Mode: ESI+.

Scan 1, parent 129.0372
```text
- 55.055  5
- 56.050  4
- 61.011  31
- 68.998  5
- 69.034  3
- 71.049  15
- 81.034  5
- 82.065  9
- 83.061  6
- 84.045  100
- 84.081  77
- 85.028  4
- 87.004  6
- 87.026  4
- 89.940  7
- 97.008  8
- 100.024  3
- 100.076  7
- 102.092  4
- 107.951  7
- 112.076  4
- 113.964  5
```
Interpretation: Small ions: 83.061 C4H7N2+, 71.049 C4H7O+, 55.055 C4H7+. RT = 0.5 min

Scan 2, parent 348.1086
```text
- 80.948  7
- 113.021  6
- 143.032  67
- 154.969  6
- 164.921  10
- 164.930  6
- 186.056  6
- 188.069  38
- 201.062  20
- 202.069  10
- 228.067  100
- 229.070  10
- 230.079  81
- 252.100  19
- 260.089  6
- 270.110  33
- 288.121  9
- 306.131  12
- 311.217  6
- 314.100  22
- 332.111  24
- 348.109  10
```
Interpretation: C12H23NNaO7S+; most likely C12H23NO7S as [M+Na]+. No structure assigned. This ion alone may not settle the call. RT = 0.5 min

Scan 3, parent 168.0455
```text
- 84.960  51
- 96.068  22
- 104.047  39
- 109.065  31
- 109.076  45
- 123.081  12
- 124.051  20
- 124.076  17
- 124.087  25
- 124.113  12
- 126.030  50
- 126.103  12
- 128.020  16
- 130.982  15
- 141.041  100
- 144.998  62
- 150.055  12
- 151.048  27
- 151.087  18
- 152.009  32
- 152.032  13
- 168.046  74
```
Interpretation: Composition C6H11NNaOS+; not identified further. This ion alone may not settle the call. Some main peaks are unassigned, so the spectrum may be mixed. RT = 0.4 min

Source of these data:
Organism: Homo sapiens
Acquired on: Q Exactive
Study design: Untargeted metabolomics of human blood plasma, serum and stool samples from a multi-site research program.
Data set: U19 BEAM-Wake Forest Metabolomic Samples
